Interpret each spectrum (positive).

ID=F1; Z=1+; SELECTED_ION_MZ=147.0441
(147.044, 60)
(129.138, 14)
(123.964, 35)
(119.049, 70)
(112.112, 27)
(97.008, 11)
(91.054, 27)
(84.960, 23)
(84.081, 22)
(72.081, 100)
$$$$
Losses from the precursor: CO to 119.049. Small ions: 91.054 C7H7+, 84.081 C5H10N+, 72.081 C4H10N+. No confident formula. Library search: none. It comes off at 221 s.

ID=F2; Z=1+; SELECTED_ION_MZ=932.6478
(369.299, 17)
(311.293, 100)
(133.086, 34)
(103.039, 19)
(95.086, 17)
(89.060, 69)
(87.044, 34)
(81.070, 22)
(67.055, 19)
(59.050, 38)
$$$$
C46H94NO17+; most likely C46H90O17 as [M+NH4]+. No structure assigned. It comes off at 504 s.
Candidates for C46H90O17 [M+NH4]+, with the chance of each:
CCCCCCCCCCCCCCCCCC(=O)OCCOCCOCCOCCOCCOCCOCCOCCOCCOCCOCCOCCOCCOCC(=O)O (in silico): 0.19
not listed: 0.81
Peak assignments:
m/z 59.050 C3H7O+
m/z 67.055 C5H7+
m/z 81.070 C6H9+
m/z 87.044 C4H7O2+
m/z 89.060 C4H9O2+
m/z 95.086 C7H11+
m/z 103.039 C4H7O3+
m/z 311.293 C20H39O2+
m/z 369.299 C22H41O4+

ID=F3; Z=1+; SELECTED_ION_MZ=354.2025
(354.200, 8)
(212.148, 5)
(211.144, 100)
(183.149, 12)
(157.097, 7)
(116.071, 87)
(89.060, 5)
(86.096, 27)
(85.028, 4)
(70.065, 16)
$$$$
C17H28N3O5+; most likely C17H27N3O5 as [M+H]+. No structure assigned. It comes off at 228 s.
Peak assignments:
m/z 70.065 C4H8N+
m/z 86.096 C5H12N+
m/z 116.071 C5H10NO2+
m/z 157.097 C7H13N2O2+ (C10H15NO3 lost)
m/z 183.149 C10H19N2O+ (C7H9NO4 lost)
m/z 211.144 C11H19N2O2+ (C6H9NO3 lost)
m/z 354.200 C17H28N3O5+ (precursor)

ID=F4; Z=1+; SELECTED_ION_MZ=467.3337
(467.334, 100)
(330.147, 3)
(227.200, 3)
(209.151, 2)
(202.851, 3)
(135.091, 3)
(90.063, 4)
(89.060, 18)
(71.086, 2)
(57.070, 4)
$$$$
Small ions: 135.091 C8H11N2+, 89.060 C4H9O2+, 71.086 C5H11+, 57.070 C4H9+. No confident formula. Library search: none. It comes off at 540 s.

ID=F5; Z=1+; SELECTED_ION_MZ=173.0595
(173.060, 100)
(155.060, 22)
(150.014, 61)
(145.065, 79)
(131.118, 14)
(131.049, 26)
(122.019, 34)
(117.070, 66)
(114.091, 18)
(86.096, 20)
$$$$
Losses from the precursor: CO to 145.065, C2H2O to 131.049. Small ions: 117.070 C9H9+. No confident formula. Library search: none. It comes off at 249 s.

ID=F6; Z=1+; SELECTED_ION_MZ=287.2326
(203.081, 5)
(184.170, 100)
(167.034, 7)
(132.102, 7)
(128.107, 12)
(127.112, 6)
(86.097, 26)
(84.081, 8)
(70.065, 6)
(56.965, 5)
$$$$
Likely carboxymethyl-dimethyl-[3-(octanoylamino)propyl]azanium, CCCCCCCC(=O)NCCC[N+](C)(C)CC(=O)[O-] (C15H30N2O3, [M+H]+). It comes off at 203 s.
Candidates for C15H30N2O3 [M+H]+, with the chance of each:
carboxymethyl-dimethyl-[3-(octanoylamino)propyl]azanium, CCCCCCCC(=O)NCCC[N+](C)(C)CC(=O)[O-]: 0.72
not listed: 0.28
Peak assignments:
m/z 70.065 C4H8N+
m/z 84.081 C5H10N+
m/z 86.097 C5H12N+
m/z 127.112 C8H15O+ (C7H16N2O2 lost)
m/z 128.107 C7H14NO+ (C8H17NO2 lost)
m/z 132.102 C6H14NO2+ (C9H17NO lost)
m/z 184.170 C11H22NO+ (C4H9NO2 lost)

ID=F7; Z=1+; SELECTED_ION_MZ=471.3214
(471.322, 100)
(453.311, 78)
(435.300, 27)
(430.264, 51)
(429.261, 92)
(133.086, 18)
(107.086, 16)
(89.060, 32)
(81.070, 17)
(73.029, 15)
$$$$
Best ion formula, uncertain: C28H43N2O4+. It comes off at 245 s.
Candidates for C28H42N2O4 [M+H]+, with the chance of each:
CCOC(=O)c1cnn(CC(=O)C2CCC3C4CCC5CC(C)(O)CCC5(C)C4CCC23C)c1: 0.31
CC(O)C12Cc3c(CO)c(CO)nn3CC1CC1C3CC=C4CC(O)CCC4(C)C3CCC12C: 0.07
COCC1(O)CCC2(C)C(CCC3C2CCC2(C)C(C(=O)Cn4cc(C(C)=O)cn4)CCC32)C1: 0.03
not listed: 0.59
Peak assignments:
m/z 73.029 C3H5O2+
m/z 81.070 C6H9+
m/z 107.086 C8H11+
m/z 435.300 C28H39N2O2+ (2 H2O lost)
m/z 453.311 C28H41N2O3+ (H2O lost)
m/z 471.322 C28H43N2O4+ (precursor)

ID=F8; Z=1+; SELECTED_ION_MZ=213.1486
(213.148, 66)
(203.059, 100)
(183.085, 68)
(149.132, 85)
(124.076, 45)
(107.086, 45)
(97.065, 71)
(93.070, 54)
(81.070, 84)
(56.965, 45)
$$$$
Losses from the precursor: CH2O2 + H2O to 149.132. Small ions: 149.132 C11H17+, 107.086 C8H11+, 97.065 C6H9O+, 93.070 C7H9+, 81.070 C6H9+. No confident formula. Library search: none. It comes off at 204 s.

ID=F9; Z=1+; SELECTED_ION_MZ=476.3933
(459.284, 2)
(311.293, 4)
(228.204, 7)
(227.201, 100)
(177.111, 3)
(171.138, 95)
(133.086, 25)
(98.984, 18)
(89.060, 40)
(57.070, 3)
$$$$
Tentatively 2-[2-(2-octanoyloxyethoxy)ethoxy]ethyl dodecanoate, CCCCCCCCCCCC(=O)OCCOCCOCCOC(=O)CCCCCCC or a related isomer (C26H50O6, [M+NH4]+). It comes off at 533 s.
Candidates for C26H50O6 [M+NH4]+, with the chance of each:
2-[2-(2-octanoyloxyethoxy)ethoxy]ethyl dodecanoate, CCCCCCCCCCCC(=O)OCCOCCOCCOC(=O)CCCCCCC: 0.56
2-[2-[2-(2-ethylhexanoyloxy)ethoxy]ethoxy]ethyl dodecanoate, CCCCCCCCCCCC(=O)OCCOCCOCCOC(=O)C(CC)CCCC: 0.07
not listed: 0.37
Peak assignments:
m/z 171.138 C10H19O2+
m/z 227.201 C14H27O2+

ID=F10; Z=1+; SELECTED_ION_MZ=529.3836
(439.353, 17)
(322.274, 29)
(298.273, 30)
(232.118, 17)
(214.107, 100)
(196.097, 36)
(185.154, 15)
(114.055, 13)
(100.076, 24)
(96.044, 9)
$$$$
Best ion formula, uncertain: C28H53N2O7+. It comes off at 331 s.
Peak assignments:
m/z 96.044 C5H6NO+
m/z 100.076 C5H10NO+
m/z 114.055 C5H8NO2+
m/z 185.154 C11H21O2+
m/z 196.097 C10H14NO3+
m/z 214.107 C10H16NO4+
m/z 232.118 C10H18NO5+
m/z 298.273 C18H36NO2+
m/z 322.274 C20H36NO2+
m/z 439.353 C25H47N2O4+ (C3H6O3 lost)

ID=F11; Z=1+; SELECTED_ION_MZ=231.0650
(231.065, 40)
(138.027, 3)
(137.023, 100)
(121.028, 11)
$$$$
Tentatively 2,4,4'-Trihydroxybenzophenone, O=C(c1ccc(O)cc1)c1ccc(O)cc1O or a related isomer (C13H10O4, [M+H]+). It comes off at 239 s.
Candidates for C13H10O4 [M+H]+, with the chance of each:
2,4,4'-Trihydroxybenzophenone, O=C(c1ccc(O)cc1)c1ccc(O)cc1O: 0.13
not listed: 0.87
Peak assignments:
m/z 121.028 C7H5O2+ (C6H6O2 lost)
m/z 137.023 C7H5O3+ (C6H6O lost)
m/z 231.065 C13H11O4+ (precursor)

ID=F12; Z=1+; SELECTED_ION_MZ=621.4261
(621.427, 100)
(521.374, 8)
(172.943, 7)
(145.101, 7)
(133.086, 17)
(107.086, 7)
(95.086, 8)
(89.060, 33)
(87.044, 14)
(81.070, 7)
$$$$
Small ions: 145.101 C11H13+, 107.086 C8H11+, 95.086 C7H11+, 89.060 C4H9O2+, 87.044 C4H7O2+, 81.070 C6H9+. No confident formula. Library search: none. It comes off at 346 s.

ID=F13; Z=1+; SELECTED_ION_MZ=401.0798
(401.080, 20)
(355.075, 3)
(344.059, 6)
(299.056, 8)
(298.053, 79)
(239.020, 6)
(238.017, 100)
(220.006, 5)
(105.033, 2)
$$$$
Best ion formula, uncertain: C19H17N2O6S+. It comes off at 244 s.
Peak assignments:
m/z 220.006 C10H6NO3S+ (C9H11NO3 lost)
m/z 238.017 C10H8NO4S+ (C9H9NO2 lost)
m/z 298.053 C16H12NO3S+ (C3H5NO3 lost)
m/z 344.059 C17H14NO5S+ (C2H3NO lost)
m/z 401.080 C19H17N2O6S+ (precursor)

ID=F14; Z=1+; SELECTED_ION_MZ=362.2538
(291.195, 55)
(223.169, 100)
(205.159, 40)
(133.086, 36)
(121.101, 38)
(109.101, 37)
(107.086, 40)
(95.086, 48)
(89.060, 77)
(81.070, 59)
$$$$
C18H36NO6+; most likely C18H35NO6 as [M+H]+. No structure assigned. Likely class: Carboxylic acids and derivatives. A better scan would help confirm this. It comes off at 210 s.
Candidates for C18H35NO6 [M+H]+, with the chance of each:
O=C(O)CNC(=O)CCCCCCCC(O)C(O)CCCCCCO (in silico): 0.15
not listed: 0.85
Peak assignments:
m/z 81.070 C6H9+
m/z 89.060 C4H9O2+
m/z 95.086 C7H11+
m/z 107.086 C8H11+
m/z 109.101 C8H13+
m/z 121.101 C9H13+
m/z 291.195 C18H27O3+ (H9NO3 lost)

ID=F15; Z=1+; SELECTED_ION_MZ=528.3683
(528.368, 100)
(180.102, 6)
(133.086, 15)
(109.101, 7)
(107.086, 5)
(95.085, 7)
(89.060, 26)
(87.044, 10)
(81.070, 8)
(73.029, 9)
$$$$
Best ion formula, uncertain: C32H50NO5+. It comes off at 249 s.
Peak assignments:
m/z 73.029 C3H5O2+
m/z 81.070 C6H9+
m/z 87.044 C4H7O2+
m/z 95.085 C7H11+
m/z 107.086 C8H11+
m/z 109.101 C8H13+
m/z 180.102 C10H14NO2+
m/z 528.368 C32H50NO5+ (precursor)

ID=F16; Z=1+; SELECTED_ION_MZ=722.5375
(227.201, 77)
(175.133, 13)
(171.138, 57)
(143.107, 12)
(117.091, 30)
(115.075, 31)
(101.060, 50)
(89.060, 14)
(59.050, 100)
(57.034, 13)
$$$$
Small ions: 101.060 C5H9O2+, 89.060 C4H9O2+, 59.050 C3H7O+, 57.034 C3H5O+. Tentative formulas, best first: C45H72NO6+ (98% of fragment height). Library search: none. It comes off at 515 s.

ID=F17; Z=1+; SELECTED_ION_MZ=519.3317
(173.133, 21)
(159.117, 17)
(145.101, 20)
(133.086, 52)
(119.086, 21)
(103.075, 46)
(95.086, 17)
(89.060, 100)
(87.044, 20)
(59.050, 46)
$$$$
Best ion formula, uncertain: C30H47O7+. It comes off at 227 s.
Peak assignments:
m/z 59.050 C3H7O+
m/z 87.044 C4H7O2+
m/z 95.086 C7H11+
m/z 103.075 C5H11O2+
m/z 119.086 C9H11+
m/z 145.101 C11H13+
m/z 159.117 C12H15+
m/z 173.133 C13H17+

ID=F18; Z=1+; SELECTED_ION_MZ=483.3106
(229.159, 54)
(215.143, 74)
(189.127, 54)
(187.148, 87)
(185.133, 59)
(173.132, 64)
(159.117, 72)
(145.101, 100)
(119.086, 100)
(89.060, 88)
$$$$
Best ion formula, uncertain: C30H43O5+. It comes off at 244 s.
Peak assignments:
m/z 119.086 C9H11+
m/z 145.101 C11H13+
m/z 159.117 C12H15+
m/z 173.132 C13H17+
m/z 185.133 C14H17+
m/z 187.148 C14H19+
m/z 189.127 C13H17O+
m/z 215.143 C15H19O+
m/z 229.159 C16H21O+

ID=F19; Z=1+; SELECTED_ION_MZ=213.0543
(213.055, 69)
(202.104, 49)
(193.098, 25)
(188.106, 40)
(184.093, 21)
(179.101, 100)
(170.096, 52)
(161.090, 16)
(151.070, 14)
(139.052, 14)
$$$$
Composition C13H9O3+; not identified further. A better scan would help confirm this. Some main peaks are unassigned, so the spectrum may be mixed. It comes off at 256 s.

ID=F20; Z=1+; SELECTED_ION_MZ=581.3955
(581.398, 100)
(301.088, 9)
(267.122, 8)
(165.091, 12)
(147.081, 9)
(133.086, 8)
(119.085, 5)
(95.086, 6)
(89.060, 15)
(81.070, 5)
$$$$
Small ions: 119.085 C9H11+, 95.086 C7H11+, 89.060 C4H9O2+, 81.070 C6H9+. No confident formula. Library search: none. It comes off at 335 s.

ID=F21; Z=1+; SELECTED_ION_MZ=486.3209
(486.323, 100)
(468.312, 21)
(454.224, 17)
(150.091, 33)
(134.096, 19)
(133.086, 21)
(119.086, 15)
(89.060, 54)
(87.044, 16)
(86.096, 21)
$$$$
Losses from the precursor: H2O to 468.312. Small ions: 150.091 C9H12NO+, 134.096 C9H12N+, 119.086 C9H11+, 89.060 C4H9O2+, 87.044 C4H7O2+, 86.096 C5H12N+. No confident formula. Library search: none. It comes off at 207 s.

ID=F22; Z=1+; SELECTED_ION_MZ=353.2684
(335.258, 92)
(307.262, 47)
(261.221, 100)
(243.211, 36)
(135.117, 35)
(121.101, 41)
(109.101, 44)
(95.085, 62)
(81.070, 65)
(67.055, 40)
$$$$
Tentatively the lipid MG 18:3 (C21H36O4, [M+H]+). It comes off at 413 s.
Peak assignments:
m/z 67.055 C5H7+
m/z 81.070 C6H9+
m/z 95.085 C7H11+
m/z 109.101 C8H13+
m/z 121.101 C9H13+
m/z 135.117 C10H15+
m/z 243.211 C18H27+ (C3H10O4 lost)
m/z 261.221 C18H29O+ (C3H8O3 lost)
m/z 307.262 C20H35O2+ (CH2O2 lost)
m/z 335.258 C21H35O3+ (H2O lost)

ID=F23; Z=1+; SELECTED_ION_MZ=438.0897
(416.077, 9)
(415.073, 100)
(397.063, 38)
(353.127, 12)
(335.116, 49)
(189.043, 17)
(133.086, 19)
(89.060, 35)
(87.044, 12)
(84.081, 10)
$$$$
Small ions: 89.060 C4H9O2+, 87.044 C4H7O2+, 84.081 C5H10N+. No confident formula. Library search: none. It comes off at 212 s.

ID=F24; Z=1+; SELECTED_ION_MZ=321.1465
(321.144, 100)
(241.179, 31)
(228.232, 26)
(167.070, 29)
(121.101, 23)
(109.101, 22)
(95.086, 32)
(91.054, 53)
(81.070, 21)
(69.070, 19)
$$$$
Losses from the precursor: HPO3 to 241.179. Small ions: 121.101 C9H13+, 109.101 C8H13+, 95.086 C7H11+, 91.054 C7H7+, 81.070 C6H9+, 69.070 C5H9+. No confident formula. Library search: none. It comes off at 285 s.

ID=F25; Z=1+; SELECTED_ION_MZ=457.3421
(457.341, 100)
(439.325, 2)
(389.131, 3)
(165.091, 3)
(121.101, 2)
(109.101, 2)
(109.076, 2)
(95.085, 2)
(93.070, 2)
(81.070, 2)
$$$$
Best ion formula, uncertain: C28H45N2O3+. It comes off at 301 s.
Candidates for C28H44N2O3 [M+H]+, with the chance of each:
CC(C)Oc1cnn(CC(=O)C2CCC3C4CCC5CC(C)(O)CCC5(C)C4CCC23C)c1: 0.38
CCc1cnn(CC(=O)C2CCC3C4CCC5CC(O)(COC)CCC5(C)C4CCC23C)c1: 0.04
not listed: 0.58
Peak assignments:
m/z 81.070 C6H9+
m/z 93.070 C7H9+
m/z 95.085 C7H11+
m/z 109.076 C6H9N2+
m/z 109.101 C8H13+
m/z 121.101 C9H13+
m/z 165.091 C10H13O2+
m/z 457.341 C28H45N2O3+ (precursor)

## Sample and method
Sample origin: Homo sapiens
Instrument: Q Exactive
Study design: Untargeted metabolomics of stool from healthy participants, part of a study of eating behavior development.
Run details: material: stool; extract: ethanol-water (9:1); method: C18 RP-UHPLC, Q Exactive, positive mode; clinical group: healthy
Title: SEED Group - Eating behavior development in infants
Keywords: Metabolomics
